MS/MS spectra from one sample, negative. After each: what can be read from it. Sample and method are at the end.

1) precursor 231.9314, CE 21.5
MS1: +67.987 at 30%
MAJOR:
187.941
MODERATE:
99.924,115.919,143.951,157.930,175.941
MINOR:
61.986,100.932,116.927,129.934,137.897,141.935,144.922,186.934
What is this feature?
Likely inorganic or metal-containing ion. tR 26.1 min.

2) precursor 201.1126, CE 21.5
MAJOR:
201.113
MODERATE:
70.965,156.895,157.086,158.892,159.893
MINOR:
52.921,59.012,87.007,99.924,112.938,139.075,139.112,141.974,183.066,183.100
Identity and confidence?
Ion formula C10H17O4-; adduct and structure open. The spectrum may be mixed. tR 26.0 min.

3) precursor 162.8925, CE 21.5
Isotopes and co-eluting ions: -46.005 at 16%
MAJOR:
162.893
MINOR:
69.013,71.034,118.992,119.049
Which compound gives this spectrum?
Likely inorganic or metal-containing ion. A better scan would help confirm this. tR 26.0 min.

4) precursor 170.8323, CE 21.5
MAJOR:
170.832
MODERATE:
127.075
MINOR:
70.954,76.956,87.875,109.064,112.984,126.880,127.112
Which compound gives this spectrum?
Likely inorganic or metal-containing ion. A better scan would help confirm this. The spectrum may be mixed. tR 26.1 min.

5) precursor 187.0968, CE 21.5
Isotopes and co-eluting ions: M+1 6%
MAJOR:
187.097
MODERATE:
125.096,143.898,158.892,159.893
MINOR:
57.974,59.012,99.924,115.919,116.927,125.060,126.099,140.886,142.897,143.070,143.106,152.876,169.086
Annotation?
Likely inorganic or metal-containing ion. A better scan would help confirm this. tR 26.1 min.

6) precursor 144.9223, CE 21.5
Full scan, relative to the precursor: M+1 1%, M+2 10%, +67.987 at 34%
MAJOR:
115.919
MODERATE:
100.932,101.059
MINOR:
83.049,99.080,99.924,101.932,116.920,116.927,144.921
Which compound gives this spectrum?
Likely inorganic or metal-containing ion. tR 26.0 min.

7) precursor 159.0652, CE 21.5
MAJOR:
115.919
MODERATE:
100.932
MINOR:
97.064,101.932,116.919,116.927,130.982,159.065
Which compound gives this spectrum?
Likely inorganic or metal-containing ion. The spectrum may be mixed. tR 26.0 min.

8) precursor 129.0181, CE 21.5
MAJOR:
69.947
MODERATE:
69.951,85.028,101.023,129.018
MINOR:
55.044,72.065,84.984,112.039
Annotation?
Likely inorganic or metal-containing ion. A better scan would help confirm this. The spectrum may be mixed. tR 26.0 min.

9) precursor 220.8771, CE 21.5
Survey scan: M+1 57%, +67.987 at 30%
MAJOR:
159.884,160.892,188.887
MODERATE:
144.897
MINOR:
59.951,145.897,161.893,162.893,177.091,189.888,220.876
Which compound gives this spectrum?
Likely inorganic or metal-containing ion. tR 26.0 min.

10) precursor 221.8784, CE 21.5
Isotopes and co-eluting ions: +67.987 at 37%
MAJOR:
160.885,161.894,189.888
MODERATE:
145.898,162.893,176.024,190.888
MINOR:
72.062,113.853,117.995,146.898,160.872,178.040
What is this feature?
Likely inorganic or metal-containing ion. tR 26.0 min.

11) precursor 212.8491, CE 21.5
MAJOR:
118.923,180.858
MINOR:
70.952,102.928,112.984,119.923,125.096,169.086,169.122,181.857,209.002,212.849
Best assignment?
Likely inorganic or metal-containing ion. The spectrum may be mixed. tR 26.0 min.

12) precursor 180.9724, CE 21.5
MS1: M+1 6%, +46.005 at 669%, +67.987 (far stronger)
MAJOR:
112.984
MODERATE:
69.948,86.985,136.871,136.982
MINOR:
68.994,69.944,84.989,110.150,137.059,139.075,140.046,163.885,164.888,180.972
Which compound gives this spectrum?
Likely inorganic or metal-containing ion. tR 26.0 min.

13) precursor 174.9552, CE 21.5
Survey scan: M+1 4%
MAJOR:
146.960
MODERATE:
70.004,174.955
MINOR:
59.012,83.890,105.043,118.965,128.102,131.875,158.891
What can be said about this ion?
Likely inorganic or metal-containing ion. tR 26.0 min.

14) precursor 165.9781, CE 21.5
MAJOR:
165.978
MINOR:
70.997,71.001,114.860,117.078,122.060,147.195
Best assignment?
Likely inorganic or metal-containing ion. A better scan would help confirm this. The spectrum may be mixed. tR 26.0 min.

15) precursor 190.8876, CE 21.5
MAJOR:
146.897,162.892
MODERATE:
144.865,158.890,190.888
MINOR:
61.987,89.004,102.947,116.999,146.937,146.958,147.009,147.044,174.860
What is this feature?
Likely inorganic or metal-containing ion. The spectrum may be mixed. tR 26.0 min.

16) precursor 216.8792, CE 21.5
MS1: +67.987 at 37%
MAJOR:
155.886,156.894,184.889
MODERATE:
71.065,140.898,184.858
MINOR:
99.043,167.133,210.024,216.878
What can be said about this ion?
Likely inorganic or metal-containing ion. tR 26.0 min.

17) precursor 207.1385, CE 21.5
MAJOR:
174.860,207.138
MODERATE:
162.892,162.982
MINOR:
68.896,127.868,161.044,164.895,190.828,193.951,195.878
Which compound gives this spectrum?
Likely inorganic or metal-containing ion. The spectrum may be mixed. tR 26.0 min.

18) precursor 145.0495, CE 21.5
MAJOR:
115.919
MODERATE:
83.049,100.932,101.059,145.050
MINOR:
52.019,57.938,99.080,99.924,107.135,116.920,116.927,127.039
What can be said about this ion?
Likely inorganic or metal-containing ion. A better scan would help confirm this. The spectrum may be mixed. tR 26.0 min.

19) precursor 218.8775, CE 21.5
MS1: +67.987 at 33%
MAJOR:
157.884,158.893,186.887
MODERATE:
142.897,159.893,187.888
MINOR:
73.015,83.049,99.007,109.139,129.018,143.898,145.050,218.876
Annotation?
Likely inorganic or metal-containing ion. tR 26.1 min.

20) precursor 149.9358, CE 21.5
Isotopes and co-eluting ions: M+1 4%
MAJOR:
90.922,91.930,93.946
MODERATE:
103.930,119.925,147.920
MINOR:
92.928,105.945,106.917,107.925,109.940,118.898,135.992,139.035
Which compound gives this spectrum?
Likely inorganic or metal-containing ion. tR 26.1 min.

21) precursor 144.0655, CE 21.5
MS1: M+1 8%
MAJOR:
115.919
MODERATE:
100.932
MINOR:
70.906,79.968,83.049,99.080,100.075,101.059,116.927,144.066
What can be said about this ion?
Likely inorganic or metal-containing ion. tR 26.0 min.

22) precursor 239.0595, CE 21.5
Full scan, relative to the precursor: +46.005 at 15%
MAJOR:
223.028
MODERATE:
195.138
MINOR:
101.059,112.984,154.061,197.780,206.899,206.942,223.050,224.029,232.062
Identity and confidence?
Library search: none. Formula candidates: C8H15O6S-, score 0.17. tR 26.0 min.

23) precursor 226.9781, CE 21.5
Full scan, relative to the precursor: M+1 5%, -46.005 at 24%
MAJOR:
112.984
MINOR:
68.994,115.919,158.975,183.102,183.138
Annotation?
Likely inorganic or metal-containing ion. A better scan would help confirm this. tR 26.0 min.

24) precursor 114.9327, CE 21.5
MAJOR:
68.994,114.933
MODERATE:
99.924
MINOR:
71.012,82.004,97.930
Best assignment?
Likely inorganic or metal-containing ion. A better scan would help confirm this. The spectrum may be mixed. tR 26.0 min.

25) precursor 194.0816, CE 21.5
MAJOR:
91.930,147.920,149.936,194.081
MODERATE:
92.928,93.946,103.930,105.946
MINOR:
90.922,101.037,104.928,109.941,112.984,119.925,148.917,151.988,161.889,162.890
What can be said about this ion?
Likely inorganic or metal-containing ion. The spectrum may be mixed. tR 26.1 min.

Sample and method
Sample origin: Solanum lycopersicum
MS platform: Thermo Q Exactive Plus Orbitrap
Run details: method: C30 reversed phase, negative mode; treatment: hypoxia (48 h waterlogging); material: roots; strain: Moneymaker; extract: isopropanol/chloroform/methanol lipid extraction; chromatography: Reversed phase; Thermo Accucore C30 (150 x 2.1mm,2.6um)
Dataset: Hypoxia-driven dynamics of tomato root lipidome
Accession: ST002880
